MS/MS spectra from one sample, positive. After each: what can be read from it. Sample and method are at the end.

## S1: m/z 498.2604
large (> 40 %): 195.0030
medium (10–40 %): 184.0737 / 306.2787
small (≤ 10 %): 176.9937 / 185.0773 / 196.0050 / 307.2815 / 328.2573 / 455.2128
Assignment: Ion C23H42NNaO7P+, likely [M+Na]+ of C23H42NO7P; structure open. Class: Glycerophospholipids. Confidence 0.80. Retention 390 s.
Peak assignments: 195.0030 C3H9NaO6P+
Possible structures for C23H42NO7P [M+Na]+ (probability): 39% GP-NAE 18:3, CCC=CCC=CCC=CCCCCCCCC(=O)NCCOP(=O)(O)OCC(O)CO; 61% other

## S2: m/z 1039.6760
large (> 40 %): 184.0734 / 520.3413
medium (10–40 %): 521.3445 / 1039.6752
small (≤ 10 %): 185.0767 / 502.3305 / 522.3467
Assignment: Best ion formula, uncertain: C52H101N2O14P2+. Retention 403 s.

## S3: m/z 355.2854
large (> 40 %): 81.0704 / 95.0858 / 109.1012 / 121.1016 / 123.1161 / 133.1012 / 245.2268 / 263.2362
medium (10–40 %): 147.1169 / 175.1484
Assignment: Ion C21H39O4+, likely [M+H]+ of C21H38O4; structure open. Confidence 0.95. Retention 433 s.
Peak assignments: 81.0704 C6H9+; 95.0858 C7H11+; 109.1012 C8H13+; 121.1016 C9H13+; 123.1161 C9H15+; 133.1012 C10H13+; 147.1169 C11H15+; 175.1484 C13H19+; 245.2268 C18H29+; 263.2362 C18H31O+ (C3H8O3 lost)

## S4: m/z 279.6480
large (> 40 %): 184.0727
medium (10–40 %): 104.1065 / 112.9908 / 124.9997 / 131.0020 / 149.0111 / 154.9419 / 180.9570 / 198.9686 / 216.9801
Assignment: No formula scored well. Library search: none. Retention 411 s.

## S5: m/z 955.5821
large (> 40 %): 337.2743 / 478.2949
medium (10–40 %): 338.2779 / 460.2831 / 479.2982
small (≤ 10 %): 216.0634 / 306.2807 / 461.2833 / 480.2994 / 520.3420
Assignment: Best ion formula, uncertain: C46H89N2O14P2+. Class: Glycerophospholipids. Confidence 0.82. Retention 407 s.
Peak assignments: 216.0634 C5H15NO6P+; 306.2807 C20H36NO+

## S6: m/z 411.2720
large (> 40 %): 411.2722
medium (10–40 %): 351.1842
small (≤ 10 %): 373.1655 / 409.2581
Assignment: Ion formula C21H40NaO6+; adduct and structure open. Another ion of the same compound would help confirm this. Retention 360 s.

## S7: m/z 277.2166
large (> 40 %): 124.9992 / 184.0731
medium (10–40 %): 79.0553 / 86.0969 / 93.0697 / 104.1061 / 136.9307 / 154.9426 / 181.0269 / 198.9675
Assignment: Fragments with one fitting formula: 93.0697 C7H9+, 86.0969 C5H12N+, 79.0553 C6H7+. No formula scored well. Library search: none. Retention 403 s.

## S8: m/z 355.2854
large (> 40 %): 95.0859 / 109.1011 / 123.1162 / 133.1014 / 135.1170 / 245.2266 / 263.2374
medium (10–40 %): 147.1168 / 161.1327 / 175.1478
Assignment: Ion C21H39O4+, likely [M+H]+ of C21H38O4; structure open. Confidence 0.94. Retention 404 s.
Peak assignments: 95.0859 C7H11+; 109.1011 C8H13+; 123.1162 C9H15+; 133.1014 C10H13+; 135.1170 C10H15+; 147.1168 C11H15+; 161.1327 C12H17+; 175.1478 C13H19+; 245.2266 C18H29+; 263.2374 C18H31O+ (C3H8O3 lost)

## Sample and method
Source given for the study: food metagenome
Acquired on: maXis
Preparation in this study: Ethanol extraction of food samples; C18 reversed-phase UHPLC on a Bruker maXis Impact, positive-mode LC-MS/MS.
Material: small bird diets 75
Method: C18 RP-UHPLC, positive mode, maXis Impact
Food group: Mixed_seeds
Extract: ethanol
Title: GFOP - Food - Plate15 grain
